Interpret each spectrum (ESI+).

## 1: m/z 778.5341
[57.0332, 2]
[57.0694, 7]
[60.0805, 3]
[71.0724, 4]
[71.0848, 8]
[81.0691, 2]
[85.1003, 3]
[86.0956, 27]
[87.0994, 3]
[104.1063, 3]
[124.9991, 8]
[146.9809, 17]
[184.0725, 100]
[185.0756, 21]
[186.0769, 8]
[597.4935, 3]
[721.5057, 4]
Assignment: Likely formula C44H76NO8P ([M+H]+, ion C44H77NO8P+). Class: Glycerophospholipids. (p = 0.86). tR 15.8 min.
Peaks:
- 57.0694 C4H9+
- 71.0848 C5H11+
- 86.0956 C5H12N+
- 124.9991 C2H6O4P+
- 184.0725 C5H15NO4P+

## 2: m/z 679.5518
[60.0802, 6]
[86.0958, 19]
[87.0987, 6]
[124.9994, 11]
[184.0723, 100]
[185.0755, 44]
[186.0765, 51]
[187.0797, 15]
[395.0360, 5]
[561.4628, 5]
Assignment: Small ions: 86.0958 C5H12N+, 60.0802 C3H10N+. tR 15.7 min.

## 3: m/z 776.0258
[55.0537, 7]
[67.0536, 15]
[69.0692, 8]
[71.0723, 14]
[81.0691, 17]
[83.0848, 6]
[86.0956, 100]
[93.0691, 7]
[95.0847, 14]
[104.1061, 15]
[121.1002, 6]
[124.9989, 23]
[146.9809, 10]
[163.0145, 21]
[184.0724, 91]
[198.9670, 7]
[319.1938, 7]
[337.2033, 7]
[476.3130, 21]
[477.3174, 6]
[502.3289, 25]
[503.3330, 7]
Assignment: Small ions: 121.1002 C9H13+, 104.1061 C5H14NO+, 95.0847 C7H11+, 93.0691 C7H9+, 86.0956 C5H12N+, 83.0848 C6H11+, 81.0691 C6H9+, 69.0692 C5H9+, 67.0536 C5H7+, 55.0537 C4H7+. tR 16.6 min.

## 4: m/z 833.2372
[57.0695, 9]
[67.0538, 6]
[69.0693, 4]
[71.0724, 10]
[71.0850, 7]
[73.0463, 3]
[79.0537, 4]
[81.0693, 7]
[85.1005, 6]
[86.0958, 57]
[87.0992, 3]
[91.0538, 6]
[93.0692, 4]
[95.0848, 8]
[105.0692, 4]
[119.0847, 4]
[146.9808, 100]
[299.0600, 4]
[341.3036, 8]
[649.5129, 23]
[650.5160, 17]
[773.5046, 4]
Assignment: Small ions: 95.0848 C7H11+, 91.0538 C7H7+, 86.0958 C5H12N+, 85.1005 C6H13+, 81.0693 C6H9+, 71.0850 C5H11+, 67.0538 C5H7+, 57.0695 C4H9+. tR 15.0 min.

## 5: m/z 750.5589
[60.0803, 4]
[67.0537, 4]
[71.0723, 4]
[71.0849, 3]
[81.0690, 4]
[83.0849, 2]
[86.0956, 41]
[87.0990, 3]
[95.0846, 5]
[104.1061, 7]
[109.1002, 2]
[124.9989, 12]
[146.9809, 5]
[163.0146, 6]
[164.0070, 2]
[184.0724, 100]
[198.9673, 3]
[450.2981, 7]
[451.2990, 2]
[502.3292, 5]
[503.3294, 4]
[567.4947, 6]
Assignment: The ion is C40H81NO9P+. Class: Glycerophospholipids. (p = 1.00). tR 16.3 min.
Peaks:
- 81.0690 C6H9+
- 86.0956 C5H12N+
- 95.0846 C7H11+
- 104.1061 C5H14NO+
- 124.9989 C2H6O4P+
- 163.0146 C5H8O4P+
- 184.0724 C5H15NO4P+
- 503.3294 C23H52O9P+
- 567.4947 C35H67O5+

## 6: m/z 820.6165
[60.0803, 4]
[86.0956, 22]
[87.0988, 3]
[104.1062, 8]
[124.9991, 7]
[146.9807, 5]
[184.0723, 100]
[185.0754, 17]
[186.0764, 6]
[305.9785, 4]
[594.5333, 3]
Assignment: Likely formula C48H86NO7P ([M+H]+, ion C48H87NO7P+). Class: Glycerophospholipids. (p = 0.82). tR 15.9 min.
Peaks:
- 60.0803 C3H10N+
- 86.0956 C5H12N+
- 104.1062 C5H14NO+
- 124.9991 C2H6O4P+
- 184.0723 C5H15NO4P+

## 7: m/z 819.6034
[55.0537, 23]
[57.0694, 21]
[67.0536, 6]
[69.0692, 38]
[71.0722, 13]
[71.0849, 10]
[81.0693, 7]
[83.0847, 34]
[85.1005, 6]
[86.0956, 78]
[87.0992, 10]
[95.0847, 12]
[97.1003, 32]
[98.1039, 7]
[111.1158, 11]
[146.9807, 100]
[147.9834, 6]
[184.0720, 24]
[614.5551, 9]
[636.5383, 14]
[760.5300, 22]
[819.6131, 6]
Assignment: Best ion formula, uncertain: C48H85NO7P+. The selected precursor is its M+1 isotope peak. (p = 0.68). tR 15.7 min.

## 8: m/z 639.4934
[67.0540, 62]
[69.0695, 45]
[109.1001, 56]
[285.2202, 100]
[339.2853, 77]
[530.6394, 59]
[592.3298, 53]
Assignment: Best ion formula, uncertain: C39H68NaO5+. This ion alone may not settle the call. (p = 0.78). tR 16.0 min.
Peaks:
- 67.0540 C5H7+
- 69.0695 C5H9+
- 109.1001 C8H13+
- 339.2853 C19H40NaO3+

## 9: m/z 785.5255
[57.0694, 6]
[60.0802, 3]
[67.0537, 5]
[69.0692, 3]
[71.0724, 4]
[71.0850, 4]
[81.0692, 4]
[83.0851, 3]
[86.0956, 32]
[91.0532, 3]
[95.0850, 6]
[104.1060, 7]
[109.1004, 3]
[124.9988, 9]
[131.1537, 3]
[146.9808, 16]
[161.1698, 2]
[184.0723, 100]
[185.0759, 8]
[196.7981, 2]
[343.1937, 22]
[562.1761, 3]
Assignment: Small ions: 104.1060 C5H14NO+, 95.0850 C7H11+, 86.0956 C5H12N+, 67.0537 C5H7+, 57.0694 C4H9+. tR 16.5 min.

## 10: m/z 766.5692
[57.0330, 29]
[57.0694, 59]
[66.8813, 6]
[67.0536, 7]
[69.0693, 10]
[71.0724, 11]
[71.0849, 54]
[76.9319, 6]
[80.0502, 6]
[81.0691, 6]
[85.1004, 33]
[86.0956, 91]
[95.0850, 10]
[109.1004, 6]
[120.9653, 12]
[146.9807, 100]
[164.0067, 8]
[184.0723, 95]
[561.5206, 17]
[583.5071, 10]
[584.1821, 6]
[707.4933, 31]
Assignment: Best ion formula, uncertain: C44H81NO7P+. Class: Glycerophospholipids. (p = 0.79). tR 14.7 min.
Peaks:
- 57.0330 C3H5O+
- 57.0694 C4H9+
- 67.0536 C5H7+
- 69.0693 C5H9+
- 71.0849 C5H11+
- 81.0691 C6H9+
- 85.1004 C6H13+
- 86.0956 C5H12N+
- 95.0850 C7H11+
- 109.1004 C8H13+
- 184.0723 C5H15NO4P+
- 561.5206 C37H69O3+
- 583.5071 C42H65N+•
- 707.4933 C41H72O7P+ loss of C3H9N

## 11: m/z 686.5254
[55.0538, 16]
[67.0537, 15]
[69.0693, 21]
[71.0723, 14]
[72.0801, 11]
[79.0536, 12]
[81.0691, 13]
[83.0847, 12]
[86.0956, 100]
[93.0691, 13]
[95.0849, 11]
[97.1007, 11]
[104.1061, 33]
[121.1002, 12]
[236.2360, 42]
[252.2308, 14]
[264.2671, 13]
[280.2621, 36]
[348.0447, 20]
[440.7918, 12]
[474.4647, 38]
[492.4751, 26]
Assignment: Small ions: 121.1002 C9H13+, 104.1061 C5H14NO+, 97.1007 C7H13+, 95.0849 C7H11+, 93.0691 C7H9+, 86.0956 C5H12N+, 83.0847 C6H11+, 81.0691 C6H9+, 79.0536 C6H7+, 72.0801 C4H10N+, 69.0693 C5H9+, 67.0537 C5H7+, 55.0538 C4H7+. tR 15.7 min.

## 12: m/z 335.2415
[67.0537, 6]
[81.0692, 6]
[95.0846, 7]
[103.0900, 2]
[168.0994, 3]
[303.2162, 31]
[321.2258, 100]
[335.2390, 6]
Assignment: Small ions: 95.0846 C7H11+, 81.0692 C6H9+, 67.0537 C5H7+. tR 15.3 min.

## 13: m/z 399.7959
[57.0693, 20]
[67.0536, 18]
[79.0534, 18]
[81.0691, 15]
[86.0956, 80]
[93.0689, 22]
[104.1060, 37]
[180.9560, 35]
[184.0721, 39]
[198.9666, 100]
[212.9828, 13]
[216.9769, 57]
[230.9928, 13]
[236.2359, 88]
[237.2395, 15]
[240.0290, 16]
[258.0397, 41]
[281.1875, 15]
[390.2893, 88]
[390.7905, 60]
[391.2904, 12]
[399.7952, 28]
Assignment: Small ions: 104.1060 C5H14NO+, 93.0689 C7H9+, 86.0956 C5H12N+, 81.0691 C6H9+, 79.0534 C6H7+, 67.0536 C5H7+, 57.0693 C4H9+. tR 16.6 min.

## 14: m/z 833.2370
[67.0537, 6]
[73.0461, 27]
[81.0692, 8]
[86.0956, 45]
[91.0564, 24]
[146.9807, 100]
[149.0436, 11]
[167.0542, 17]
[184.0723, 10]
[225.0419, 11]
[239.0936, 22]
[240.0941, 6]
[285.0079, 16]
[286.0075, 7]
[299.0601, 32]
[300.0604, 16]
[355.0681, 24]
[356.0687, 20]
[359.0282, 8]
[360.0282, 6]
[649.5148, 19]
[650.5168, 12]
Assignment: Small ions: 149.0436 C5H9O5+, 86.0956 C5H12N+, 81.0692 C6H9+, 67.0537 C5H7+. tR 14.7 min.

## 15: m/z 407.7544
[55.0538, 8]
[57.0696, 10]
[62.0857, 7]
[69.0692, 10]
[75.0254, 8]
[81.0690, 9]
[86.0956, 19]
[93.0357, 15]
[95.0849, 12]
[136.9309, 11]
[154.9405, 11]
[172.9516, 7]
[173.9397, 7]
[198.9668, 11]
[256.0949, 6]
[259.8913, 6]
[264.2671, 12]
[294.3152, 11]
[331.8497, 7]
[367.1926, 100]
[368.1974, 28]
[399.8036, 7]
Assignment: Small ions: 95.0849 C7H11+, 86.0956 C5H12N+, 81.0690 C6H9+, 69.0692 C5H9+, 57.0696 C4H9+, 55.0538 C4H7+. tR 16.1 min.

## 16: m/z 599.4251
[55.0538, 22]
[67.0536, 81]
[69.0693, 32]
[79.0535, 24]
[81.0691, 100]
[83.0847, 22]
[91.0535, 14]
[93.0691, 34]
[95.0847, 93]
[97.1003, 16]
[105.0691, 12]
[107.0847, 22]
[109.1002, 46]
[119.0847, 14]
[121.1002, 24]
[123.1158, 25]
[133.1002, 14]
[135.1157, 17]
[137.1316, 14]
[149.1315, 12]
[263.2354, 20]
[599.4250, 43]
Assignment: Tentatively Daucosterol, CCC(CCC(C)C1CCC2C3CC=C4CC(OC5OC(CO)C(O)C(O)C5O)CCC4(C)C3CCC12C)C(C)C or a related isomer (C35H60O6, [M+Na]+). (p = 0.64). tR 16.1 min.
Peaks:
- 55.0538 C4H7+
- 67.0536 C5H7+
- 69.0693 C5H9+
- 79.0535 C6H7+
- 81.0691 C6H9+
- 83.0847 C6H11+
- 91.0535 C7H7+
- 93.0691 C7H9+
- 95.0847 C7H11+
- 97.1003 C7H13+
- 105.0691 C8H9+
- 107.0847 C8H11+
- 109.1002 C8H13+
- 119.0847 C9H11+
- 121.1002 C9H13+
- 123.1158 C9H15+
- 133.1002 C10H13+
- 135.1157 C10H15+
- 137.1316 C10H17+
- 149.1315 C11H17+
- 263.2354 C18H31O+
- 599.4250 C35H60NaO6+ (precursor)
Possible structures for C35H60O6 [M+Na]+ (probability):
- 26% Daucosterol, CCC(CCC(C)C1CCC2C3CC=C4CC(OC5OC(CO)C(O)C(O)C5O)CCC4(C)C3CCC12C)C(C)C
- 74% not listed

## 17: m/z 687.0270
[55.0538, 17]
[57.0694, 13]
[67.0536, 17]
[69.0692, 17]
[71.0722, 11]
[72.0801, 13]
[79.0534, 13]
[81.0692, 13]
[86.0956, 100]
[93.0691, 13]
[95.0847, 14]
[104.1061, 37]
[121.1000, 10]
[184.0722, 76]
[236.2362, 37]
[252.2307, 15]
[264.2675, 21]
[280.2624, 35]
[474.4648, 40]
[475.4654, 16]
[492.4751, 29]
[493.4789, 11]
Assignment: Small ions: 121.1000 C9H13+, 104.1061 C5H14NO+, 95.0847 C7H11+, 93.0691 C7H9+, 86.0956 C5H12N+, 81.0692 C6H9+, 79.0534 C6H7+, 72.0801 C4H10N+, 69.0692 C5H9+, 67.0536 C5H7+, 57.0694 C4H9+, 55.0538 C4H7+. tR 15.7 min.

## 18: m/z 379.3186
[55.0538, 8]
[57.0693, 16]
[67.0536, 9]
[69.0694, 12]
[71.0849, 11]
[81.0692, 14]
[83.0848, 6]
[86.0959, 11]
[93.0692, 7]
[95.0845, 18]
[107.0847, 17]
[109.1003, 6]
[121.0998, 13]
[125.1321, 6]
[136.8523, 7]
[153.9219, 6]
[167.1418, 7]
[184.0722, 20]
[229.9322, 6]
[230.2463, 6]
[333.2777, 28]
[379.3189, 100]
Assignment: Small ions: 167.1418 C11H19O+, 125.1321 C9H17+, 121.0998 C9H13+, 109.1003 C8H13+, 107.0847 C8H11+, 95.0845 C7H11+, 93.0692 C7H9+, 86.0959 C5H12N+, 83.0848 C6H11+, 81.0692 C6H9+, 71.0849 C5H11+, 69.0694 C5H9+, 67.0536 C5H7+, 57.0693 C4H9+, 55.0538 C4H7+. tR 16.0 min.

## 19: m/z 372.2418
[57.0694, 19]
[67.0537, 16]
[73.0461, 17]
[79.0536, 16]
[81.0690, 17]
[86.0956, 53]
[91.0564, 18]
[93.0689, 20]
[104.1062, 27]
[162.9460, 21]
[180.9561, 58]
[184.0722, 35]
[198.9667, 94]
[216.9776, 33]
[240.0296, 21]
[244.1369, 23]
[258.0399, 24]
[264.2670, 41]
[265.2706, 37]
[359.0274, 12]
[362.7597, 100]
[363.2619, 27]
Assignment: Small ions: 104.1062 C5H14NO+, 93.0689 C7H9+, 86.0956 C5H12N+, 81.0690 C6H9+, 79.0536 C6H7+, 67.0537 C5H7+, 57.0694 C4H9+. tR 16.8 min.

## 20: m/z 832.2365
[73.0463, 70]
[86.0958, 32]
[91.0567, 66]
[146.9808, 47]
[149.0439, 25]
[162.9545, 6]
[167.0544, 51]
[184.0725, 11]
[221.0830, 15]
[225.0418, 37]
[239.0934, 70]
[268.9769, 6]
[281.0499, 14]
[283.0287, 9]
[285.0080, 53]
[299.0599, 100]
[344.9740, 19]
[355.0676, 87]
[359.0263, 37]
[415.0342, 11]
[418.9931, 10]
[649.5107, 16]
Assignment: Small ions: 86.0958 C5H12N+. tR 14.8 min.

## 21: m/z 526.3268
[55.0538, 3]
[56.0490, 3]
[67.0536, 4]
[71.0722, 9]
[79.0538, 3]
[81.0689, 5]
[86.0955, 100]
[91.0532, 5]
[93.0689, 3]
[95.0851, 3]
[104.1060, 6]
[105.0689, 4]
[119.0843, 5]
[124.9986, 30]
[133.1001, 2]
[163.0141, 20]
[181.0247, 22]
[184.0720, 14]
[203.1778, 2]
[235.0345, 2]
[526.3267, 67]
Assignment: Candidate ion formulas, none certain: C28H49NO6P+ (100% of fragment height). The first would be C28H48NO6P as [M+H]+. Under C28H49NO6P+: fragments: 184.0720 C5H15NO4P+, 181.0247 C5H10O5P+, 163.0141 C5H8O4P+, 124.9986 C2H6O4P+, 119.0843 C9H11+, 104.1060 C5H14NO+, 91.0532 C7H7+, 86.0955 C5H12N+, 81.0689 C6H9+. tR 15.2 min.

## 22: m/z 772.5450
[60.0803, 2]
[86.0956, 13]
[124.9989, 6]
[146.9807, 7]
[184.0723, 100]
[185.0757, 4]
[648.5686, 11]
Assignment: Probably PC 34:3;O, C42H78NO9P, as [M+H]+. (p = 0.86). tR 15.6 min.
Peaks:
- 86.0956 C5H12N+
- 124.9989 C2H6O4P+
- 184.0723 C5H15NO4P+

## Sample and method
Organism or sample type: Homo sapiens
Instrument: Orbitrap Fusion Lumos
Study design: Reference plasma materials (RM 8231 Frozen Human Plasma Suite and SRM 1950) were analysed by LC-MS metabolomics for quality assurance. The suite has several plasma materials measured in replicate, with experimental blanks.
Material: plasma (NIST SRM 1950)
Method: C18 HSS T3, positive mode
Extract: cold ethanol protein precipitation
Title: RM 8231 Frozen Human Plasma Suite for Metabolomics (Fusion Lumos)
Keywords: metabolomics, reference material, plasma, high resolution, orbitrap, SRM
